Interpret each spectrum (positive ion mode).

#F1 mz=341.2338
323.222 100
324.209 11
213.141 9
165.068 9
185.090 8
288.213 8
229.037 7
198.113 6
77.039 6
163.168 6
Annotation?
Reads as calcium adduct ion (CaC18H37O3+). (p = 0.53). Elutes at 194 s.

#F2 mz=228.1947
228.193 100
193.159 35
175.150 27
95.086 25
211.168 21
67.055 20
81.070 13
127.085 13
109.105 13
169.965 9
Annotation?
Mass differences fit NH3 to 211.168. Small ions: 95.086 C7H11+, 81.070 C6H9+. Elutes at 196 s.

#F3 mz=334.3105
334.310 100 precursor
317.283 45 C22H37O+ (loss of NH3)
95.087 7
81.071 6
135.119 6
109.103 5
175.141 5
121.099 4
67.057 4
275.110 4
Best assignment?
Best ion formula, uncertain: C22H40NO+. (p = 0.83). Elutes at 197 s.

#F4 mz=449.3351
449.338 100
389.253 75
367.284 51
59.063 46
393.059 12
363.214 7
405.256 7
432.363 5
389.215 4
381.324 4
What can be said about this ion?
Best ion formula, uncertain: C26H45N2O4+. This ion alone may not settle the call. Elutes at 197 s.

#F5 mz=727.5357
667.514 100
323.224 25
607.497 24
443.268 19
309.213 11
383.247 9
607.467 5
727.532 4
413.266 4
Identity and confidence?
Mass differences fit C2H4O2 to 667.514. Formula candidates: C40H76N2O7P+ (85% of fragment height). Elutes at 198 s.

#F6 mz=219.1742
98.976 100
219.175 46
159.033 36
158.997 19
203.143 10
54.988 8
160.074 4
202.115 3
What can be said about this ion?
The ion is C15H23O+. A better scan would help confirm this. Much of the strong signal is not assigned to this ion. Elutes at 198 s.

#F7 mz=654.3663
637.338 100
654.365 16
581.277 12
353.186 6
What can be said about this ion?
Mass differences fit NH3 to 637.338. Formula candidates: C28H57NNaO14+ (100% of fragment height). Elutes at 205 s.

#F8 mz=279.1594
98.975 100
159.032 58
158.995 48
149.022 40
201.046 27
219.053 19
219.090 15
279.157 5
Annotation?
Reads as calcium adduct ion (CaC10H27N2O4+). (p = 0.73). Elutes at 209 s.

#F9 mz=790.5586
790.554 100 precursor
184.072 13 C9H12O4+•
772.544 13 C42H79NO9P+ (loss of H2O)
690.461 2 C40H67O7P+•
650.437 1 C33H65NO9P+
788.058 1
What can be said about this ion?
Best ion formula, uncertain: C42H81NO10P+. Class: Glycerophospholipids. (p = 0.90). Elutes at 213 s.

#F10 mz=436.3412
436.342 100 precursor
149.023 73 C8H5O3+
391.283 71 C24H39O4+ (loss of C2H7N)
279.159 17 C16H23O4+
167.033 15 C8H7O4+
419.316 9 C26H43O4+ (loss of NH3)
113.134 6
271.968 5
261.146 4
275.162 4
Identity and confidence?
Likely formula C26H42O4 ([M+NH4]+, ion C26H46NO4+). Class: Benzene and substituted derivatives. A better scan would help confirm this. (p = 0.90). Elutes at 216 s.

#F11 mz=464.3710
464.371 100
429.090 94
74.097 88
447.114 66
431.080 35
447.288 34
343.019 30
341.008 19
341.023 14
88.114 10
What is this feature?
Best ion formula, uncertain: C28H50NO4+. A better scan would help confirm this. Much of the strong signal is not assigned to this ion. Elutes at 218 s.

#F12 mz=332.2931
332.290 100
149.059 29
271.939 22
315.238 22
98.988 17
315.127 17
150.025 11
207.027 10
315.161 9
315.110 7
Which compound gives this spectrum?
Best ion formula, uncertain: C20H39NNaO+. This ion alone may not settle the call. Much of the strong signal is not assigned to this ion. Elutes at 220 s.

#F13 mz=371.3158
371.314 100 precursor
129.055 60 C6H9O3+
111.044 32 C6H7O2+
259.188 24
101.060 23 C5H9O2+
147.065 22 C6H11O4+
241.181 22
59.063 11
354.346 11
311.111 10
Identity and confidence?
The ion is C22H43O4+. A better scan would help confirm this. (p = 0.93). Elutes at 230 s.

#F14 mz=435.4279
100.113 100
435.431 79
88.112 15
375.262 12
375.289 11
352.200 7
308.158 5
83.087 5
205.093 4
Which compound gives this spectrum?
Best ion formula, uncertain: C28H55N2O+. A better scan would help confirm this. Elutes at 233 s.

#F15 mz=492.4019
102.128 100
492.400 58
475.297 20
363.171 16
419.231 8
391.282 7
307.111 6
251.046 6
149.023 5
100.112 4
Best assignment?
Small ions: 102.128 C6H16N+. Formula candidates: C30H54NO4+ (45% of fragment height). Elutes at 239 s.

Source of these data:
Source: Homo sapiens
This injection: material: plasma
Title: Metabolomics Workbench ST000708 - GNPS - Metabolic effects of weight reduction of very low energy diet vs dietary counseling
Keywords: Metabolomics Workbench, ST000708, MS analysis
